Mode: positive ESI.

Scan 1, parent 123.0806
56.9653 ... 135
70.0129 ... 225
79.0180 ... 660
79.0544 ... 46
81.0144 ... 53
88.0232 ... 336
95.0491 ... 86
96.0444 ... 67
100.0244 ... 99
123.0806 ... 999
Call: Ion C8H11O+, likely [M+H]+ of C8H10O; structure open. Retention 1.7 min.

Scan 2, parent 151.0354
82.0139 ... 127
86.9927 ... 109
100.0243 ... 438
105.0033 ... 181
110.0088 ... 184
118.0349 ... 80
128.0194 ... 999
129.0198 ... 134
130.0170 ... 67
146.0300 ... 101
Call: Probably not a sample metabolite as such: magnesium adduct ion, MgC5H7N2O2+. Retention 1.7 min.

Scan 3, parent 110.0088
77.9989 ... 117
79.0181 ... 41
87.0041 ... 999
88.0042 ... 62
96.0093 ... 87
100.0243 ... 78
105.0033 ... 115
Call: Probably not a sample metabolite as such: magnesium adduct ion, MgC3H4NO2+. Retention 1.8 min.

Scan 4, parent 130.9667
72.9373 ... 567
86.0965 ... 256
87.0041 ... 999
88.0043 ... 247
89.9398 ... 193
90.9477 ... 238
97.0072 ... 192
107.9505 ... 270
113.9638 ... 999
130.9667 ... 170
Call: Probably not a sample metabolite as such: iron adduct ion, FeC2H5NO2+. Retention 1.8 min.

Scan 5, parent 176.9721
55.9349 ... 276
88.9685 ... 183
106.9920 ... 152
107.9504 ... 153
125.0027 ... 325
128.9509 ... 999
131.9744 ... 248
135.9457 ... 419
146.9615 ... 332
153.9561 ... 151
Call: Reads as inorganic or metal-containing ion. Retention 1.8 min.

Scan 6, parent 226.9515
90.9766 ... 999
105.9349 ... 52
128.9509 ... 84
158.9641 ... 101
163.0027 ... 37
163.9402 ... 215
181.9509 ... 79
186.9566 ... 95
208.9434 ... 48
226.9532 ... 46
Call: Reads as inorganic or metal-containing ion. Retention 1.8 min.

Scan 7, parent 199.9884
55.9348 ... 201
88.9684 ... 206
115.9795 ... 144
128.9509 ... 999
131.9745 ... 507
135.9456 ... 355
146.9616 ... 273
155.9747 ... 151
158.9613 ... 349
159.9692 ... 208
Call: Reads as inorganic or metal-containing ion. Retention 1.8 min.

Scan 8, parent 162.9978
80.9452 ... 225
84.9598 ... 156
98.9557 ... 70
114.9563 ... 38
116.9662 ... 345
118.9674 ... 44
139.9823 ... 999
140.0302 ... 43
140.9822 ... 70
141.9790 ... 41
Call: Reads as inorganic or metal-containing ion. Retention 1.8 min.

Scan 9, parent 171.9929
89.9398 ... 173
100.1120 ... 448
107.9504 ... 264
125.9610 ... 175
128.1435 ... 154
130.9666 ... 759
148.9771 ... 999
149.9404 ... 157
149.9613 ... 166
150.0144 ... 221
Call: Reads as inorganic or metal-containing ion. Retention 1.8 min.

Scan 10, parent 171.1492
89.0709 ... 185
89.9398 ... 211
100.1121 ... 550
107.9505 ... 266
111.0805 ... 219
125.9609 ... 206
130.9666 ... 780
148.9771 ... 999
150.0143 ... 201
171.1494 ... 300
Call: Ion C9H19N2O+, likely [M+H]+ of C9H18N2O; structure open. Much of the strong signal is not assigned to this ion. Retention 1.8 min.

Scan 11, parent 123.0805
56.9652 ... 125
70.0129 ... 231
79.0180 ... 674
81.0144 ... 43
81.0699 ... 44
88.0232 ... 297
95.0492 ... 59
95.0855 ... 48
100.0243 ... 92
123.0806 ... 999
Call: Ion C8H11O+, likely [M+H]+ of C8H10O; structure open. Retention 1.9 min.

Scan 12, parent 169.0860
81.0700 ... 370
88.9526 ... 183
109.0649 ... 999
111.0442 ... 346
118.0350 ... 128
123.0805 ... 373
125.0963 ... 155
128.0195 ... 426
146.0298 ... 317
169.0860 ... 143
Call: Ion C9H13O3+, likely [M+H]+ of C9H12O3; structure open. Retention 1.9 min.
Peaks:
  m/z 81.0700 C6H9+
  m/z 109.0649 C7H9O+
  m/z 111.0442 C6H7O2+
  m/z 123.0805 C8H11O+
  m/z 125.0963 C8H13O+
  m/z 169.0860 C9H13O3+ precursor
Ranked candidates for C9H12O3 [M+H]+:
  0.19 3,5-dimethyl-5-(2-oxopropyl)furan-2-one, CC(=O)CC1(C)C=C(C)C(=O)O1
  0.08 3-methyl-2-(3-oxobutyl)-2H-furan-5-one, CC(=O)CCC1OC(=O)C=C1C
  0.07 CC(=O)CCC1=C(C)COC1=O (in silico)
  0.03 CC(=O)CC1OC(=O)C(C)=C1C (in silico)
  0.63 something else

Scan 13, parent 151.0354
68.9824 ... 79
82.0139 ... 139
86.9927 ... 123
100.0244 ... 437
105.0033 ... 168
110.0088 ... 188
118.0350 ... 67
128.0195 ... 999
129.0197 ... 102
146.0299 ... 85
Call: Probably not a sample metabolite as such: magnesium adduct ion, MgC5H7N2O2+. Retention 1.9 min.

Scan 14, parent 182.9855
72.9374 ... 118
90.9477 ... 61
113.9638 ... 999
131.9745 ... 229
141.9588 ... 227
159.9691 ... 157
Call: Reads as inorganic or metal-containing ion. Retention 1.9 min.

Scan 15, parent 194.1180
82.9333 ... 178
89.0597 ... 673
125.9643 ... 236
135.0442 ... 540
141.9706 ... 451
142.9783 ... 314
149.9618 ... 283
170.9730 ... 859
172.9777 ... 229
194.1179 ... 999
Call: Ion formula probably C11H16NO2+. This scan alone may not settle the call. Much of the strong signal is not assigned to this ion. Retention 1.9 min.

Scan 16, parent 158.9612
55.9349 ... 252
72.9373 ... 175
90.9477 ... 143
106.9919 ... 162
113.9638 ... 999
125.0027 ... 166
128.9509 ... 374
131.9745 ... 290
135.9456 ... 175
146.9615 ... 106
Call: Reads as inorganic or metal-containing ion. Retention 1.9 min.

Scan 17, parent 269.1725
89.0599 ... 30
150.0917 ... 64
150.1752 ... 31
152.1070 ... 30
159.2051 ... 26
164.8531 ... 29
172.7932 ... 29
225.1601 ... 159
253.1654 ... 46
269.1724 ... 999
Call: By mass alone: 89.0599 C4H9O2+. Possible markers: 89.0599 (polyethylene glycol unit). Retention 2.0 min.

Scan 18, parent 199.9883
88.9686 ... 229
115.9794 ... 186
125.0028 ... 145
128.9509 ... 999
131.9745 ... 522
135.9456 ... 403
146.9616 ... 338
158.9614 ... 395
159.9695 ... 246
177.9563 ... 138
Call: Reads as inorganic or metal-containing ion. Retention 2.0 min.

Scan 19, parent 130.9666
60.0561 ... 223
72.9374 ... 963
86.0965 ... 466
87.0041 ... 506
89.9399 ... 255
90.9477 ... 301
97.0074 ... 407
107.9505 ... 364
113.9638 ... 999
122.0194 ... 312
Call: Probably not a sample metabolite as such: iron adduct ion, FeC2H5NO2+. Retention 2.0 min.

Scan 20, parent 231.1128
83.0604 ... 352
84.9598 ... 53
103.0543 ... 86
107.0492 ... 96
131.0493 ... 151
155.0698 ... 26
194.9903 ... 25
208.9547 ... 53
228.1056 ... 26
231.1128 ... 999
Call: Ion C13H15N2O2+, likely [M+H]+ of C13H14N2O2; structure open. Retention 2.0 min.
Peaks:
  m/z 83.0604 C4H7N2+
  m/z 103.0543 C8H7+
  m/z 107.0492 C7H7O+
  m/z 131.0493 C9H7O+
  m/z 231.1128 C13H15N2O2+ precursor
Ranked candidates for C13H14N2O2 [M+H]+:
  0.41 2-(4-methylimidazol-1-yl)-3-phenylpropanoic acid, Cc1cn(C(Cc2ccccc2)C(=O)O)cn1
  0.11 2-(5-methylimidazol-1-yl)-3-phenylpropanoic acid, Cc1cncn1C(Cc1ccccc1)C(=O)O
  0.07 2-(2-methylimidazol-1-yl)-3-phenylpropanoic acid, Cc1nccn1C(Cc1ccccc1)C(=O)O
  0.41 something else

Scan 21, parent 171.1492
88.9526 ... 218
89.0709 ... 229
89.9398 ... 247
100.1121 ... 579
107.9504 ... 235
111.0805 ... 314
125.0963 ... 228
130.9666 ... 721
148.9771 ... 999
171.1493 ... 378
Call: Ion C9H19N2O+, likely [M+H]+ of C9H18N2O; structure open. Much of the strong signal is not assigned to this ion. Retention 2.0 min.

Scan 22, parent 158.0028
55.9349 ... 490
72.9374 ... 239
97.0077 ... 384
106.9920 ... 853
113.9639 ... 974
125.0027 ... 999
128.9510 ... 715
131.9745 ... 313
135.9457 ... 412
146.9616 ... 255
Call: Probably not a sample metabolite as such: iron adduct ion, FeC5H10O2+. This scan alone may not settle the call. Retention 2.1 min.

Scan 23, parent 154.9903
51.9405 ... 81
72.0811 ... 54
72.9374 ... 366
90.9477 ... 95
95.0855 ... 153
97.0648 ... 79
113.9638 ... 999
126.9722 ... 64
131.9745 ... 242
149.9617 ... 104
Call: Reads as inorganic or metal-containing ion. Retention 2.1 min.

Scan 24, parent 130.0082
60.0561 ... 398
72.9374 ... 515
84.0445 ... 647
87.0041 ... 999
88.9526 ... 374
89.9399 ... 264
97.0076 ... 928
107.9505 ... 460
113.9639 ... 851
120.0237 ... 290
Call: No confident match or formula. Retention 2.1 min.

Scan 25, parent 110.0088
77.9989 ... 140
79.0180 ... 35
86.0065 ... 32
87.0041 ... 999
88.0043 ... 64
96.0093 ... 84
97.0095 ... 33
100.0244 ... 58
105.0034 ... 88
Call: Probably not a sample metabolite as such: magnesium adduct ion, MgC3H4NO2+. Retention 2.1 min.

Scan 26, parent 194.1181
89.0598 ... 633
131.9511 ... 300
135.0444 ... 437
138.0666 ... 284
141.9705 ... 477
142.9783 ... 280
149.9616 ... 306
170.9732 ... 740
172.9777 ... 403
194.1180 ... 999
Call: Precursor loses C3H9N to 135.0444. By mass alone: 138.0666 C6H8N3O+, 89.0598 C4H9O2+. Possible markers: 89.0598 (polyethylene glycol unit). Retention 2.1 min.

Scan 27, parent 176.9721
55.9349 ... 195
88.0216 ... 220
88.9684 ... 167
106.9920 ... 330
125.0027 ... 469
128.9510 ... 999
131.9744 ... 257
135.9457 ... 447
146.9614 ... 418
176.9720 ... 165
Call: Reads as inorganic or metal-containing ion. Retention 2.1 min.

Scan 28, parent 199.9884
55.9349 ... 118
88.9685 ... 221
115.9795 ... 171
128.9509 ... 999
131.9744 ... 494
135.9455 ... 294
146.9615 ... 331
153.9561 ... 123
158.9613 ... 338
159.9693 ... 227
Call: Reads as inorganic or metal-containing ion. Retention 2.1 min.

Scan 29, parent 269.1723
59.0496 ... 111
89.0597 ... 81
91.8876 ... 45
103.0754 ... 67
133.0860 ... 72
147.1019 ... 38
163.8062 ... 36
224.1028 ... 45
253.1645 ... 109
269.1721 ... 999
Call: Ion formula probably C13H26NaO4+. This ion alone may not settle the call. Retention 2.2 min.

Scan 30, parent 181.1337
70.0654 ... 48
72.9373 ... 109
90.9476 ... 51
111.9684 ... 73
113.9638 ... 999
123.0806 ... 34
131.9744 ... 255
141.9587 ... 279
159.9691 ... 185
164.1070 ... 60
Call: The ion is C10H17N2O+. May be an in-source fragment. Much of the strong signal is not assigned to this ion. Retention 2.2 min.

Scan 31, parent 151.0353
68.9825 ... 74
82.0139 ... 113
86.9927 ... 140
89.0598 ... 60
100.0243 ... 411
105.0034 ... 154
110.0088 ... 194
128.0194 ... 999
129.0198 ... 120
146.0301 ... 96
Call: Probably not a sample metabolite as such: magnesium adduct ion, MgC5H7N2O2+. Retention 2.2 min.

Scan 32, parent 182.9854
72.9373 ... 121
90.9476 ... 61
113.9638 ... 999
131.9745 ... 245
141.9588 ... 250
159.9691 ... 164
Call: Reads as inorganic or metal-containing ion. Retention 2.2 min.

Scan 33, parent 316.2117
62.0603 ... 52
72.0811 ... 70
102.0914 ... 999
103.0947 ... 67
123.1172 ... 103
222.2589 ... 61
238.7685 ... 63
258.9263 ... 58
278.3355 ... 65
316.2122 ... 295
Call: Ion C16H30NO5+, likely [M+H]+ of C16H29NO5; structure open. Retention 2.3 min.
Peaks:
  m/z 62.0603 C2H8NO+
  m/z 72.0811 C4H10N+
  m/z 102.0914 C5H12NO+
  m/z 123.1172 C9H15+
  m/z 316.2122 C16H30NO5+ precursor

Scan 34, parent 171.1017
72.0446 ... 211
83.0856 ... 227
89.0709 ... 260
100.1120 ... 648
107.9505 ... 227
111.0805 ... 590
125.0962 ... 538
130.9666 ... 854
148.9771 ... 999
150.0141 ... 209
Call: Ion C9H15O3+, likely [M+H]+ of C9H14O3; structure open. Much of the strong signal is not assigned to this ion. Retention 2.3 min.

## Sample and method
Organism or sample type: Homo sapiens
Instrument: Q Exactive
Clinical group: schizophrenia
Method: positive mode, Q Exactive
Material: stool
Project: Schizophrenia and aging study
